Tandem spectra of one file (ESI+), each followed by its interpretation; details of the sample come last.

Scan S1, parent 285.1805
94.063: 22% "C6H8N+"
109.071: 5%
110.057: 7%
120.043: 43% "C7H6NO+"
137.069: 22% "C7H9N2O+"
138.053: 100% "C7H8NO2+"
139.056: 7%
156.061: 7%
180.065: 5%
198.075: 9% "C9H12NO4+"
Result: Tentatively Oseltamivir carboxylate, CCC(CC)OC1C=C(C(=O)O)CC(N)C1NC(C)=O (C14H24N2O4, [M+H]+). Class: Carboxylic acids and derivatives. Confidence 0.53. Observed at 162 s.
Possible structures for C14H24N2O4 [M+H]+ (probability): 53% Oseltamivir carboxylate, CCC(CC)OC1C=C(C(=O)O)CC(N)C1NC(C)=O; 6% CCC(CC)OC1CC(N)CC(C(=O)O)=C1NC(C)=O; 5% CCC(CC)OC1C=C(C(=O)O)CC(NC(C)=O)C1N; 3% CCC(C)COC1C=C(C(=O)O)CC(N)C1NC(C)=O; 33% none of these

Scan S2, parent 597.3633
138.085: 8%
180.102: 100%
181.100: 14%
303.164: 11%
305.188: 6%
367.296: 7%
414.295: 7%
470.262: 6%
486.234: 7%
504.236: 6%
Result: Best ion formula, uncertain: C32H53O10+. This scan alone may not settle the call. Much of the strong signal is not assigned to this ion. Observed at 323 s.

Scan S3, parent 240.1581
107.047: 62% "C7H7O+"
117.069: 38% "C9H9+"
118.077: 7%
119.084: 44% "C9H11+"
131.085: 17% "C10H11+"
159.116: 99% "C12H15+"
163.075: 100% "C10H11O2+"
164.079: 10%
177.089: 14% "C11H13O2+"
205.122: 19% "C13H17O2+"
Result: Tentatively 2-Hydroxyibuprofen, CC(C(=O)O)c1ccc(CC(C)(C)O)cc1 (C13H18O3, [M+NH4]+). Confidence 0.64. Observed at 235 s.
Possible structures for C13H18O3 [M+NH4]+ (probability): 64% 2-Hydroxyibuprofen, CC(C(=O)O)c1ccc(CC(C)(C)O)cc1; 4% 3-Hydroxyibuprofen, CC(CO)Cc1ccc(C(C)C(=O)O)cc1; 4% 1-Hydroxyibuprofen, CC(C(=O)O)c1ccc(C(O)C(C)C)cc1; 28% none of these

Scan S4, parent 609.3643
180.100: 21%
194.117: 48%
195.123: 12%
255.210: 100% "C19H27+"
256.213: 27%
273.220: 25% "C19H29O+"
299.137: 12%
311.144: 16% "C23H19O+"
449.255: 17% "C25H37O7+"
510.268: 27%
Result: Likely formula C33H52O10 ([M+H]+, ion C33H53O10+). Class: Steroids and steroid derivatives. This scan alone may not settle the call. Confidence 0.88. Observed at 345 s.

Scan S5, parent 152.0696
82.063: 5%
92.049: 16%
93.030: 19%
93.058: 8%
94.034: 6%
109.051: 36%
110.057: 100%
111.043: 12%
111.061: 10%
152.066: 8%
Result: Best ion formula, uncertain: C8H10NO2+. This scan alone may not settle the call. Much of the strong signal is not assigned to this ion. Observed at 42 s.

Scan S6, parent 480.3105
98.983: 14% "H4O4P+"
109.098: 11%
149.128: 6%
163.116: 8%
240.088: 6%
308.294: 34% "C20H38NO+"
339.225: 8% "C16H36O5P+"
339.288: 100% "C21H39O3+"
340.262: 7% "C16H39NO4P+"
340.297: 28%
Result: Likely the lipid LPE 18:1 (C23H46NO7P, [M+H]+). This scan alone may not settle the call. Confidence 0.73. Observed at 397 s.

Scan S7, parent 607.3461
180.102: 10% "C10H14NO2+"
303.168: 4%
357.179: 100%
358.186: 68%
359.189: 16%
481.257: 4%
482.266: 8%
483.269: 7% "C29H39O6+"
605.328: 6%
607.350: 11% "C34H47N4O6+ (precursor)"
Result: Best ion formula, uncertain: C34H47N4O6+. Confidence 0.69. Observed at 267 s.
Possible structures for C34H46N4O6 [M+H]+ (probability): 14% CCC1=C(C)C(Cc2[nH]c(C=C3N=C(CC4NC(=O)C(C)C4CC)C(C)=C3CCC(=O)O)c(CCC(=O)OC)c2C)NC1=O (in silico); 3% CCC1=C(C)C(Cc2[nH]c(C=C3N=C(CC4NC(=O)C(C)C4CC)C(C)=C3CCC(=O)OC)c(CCC(=O)O)c2C)NC1=O (in silico); 83% none of these

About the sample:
Source: Homo sapiens
Acquired on: maXis
Material: plasma
Dataset: S aureus infection biomarkers
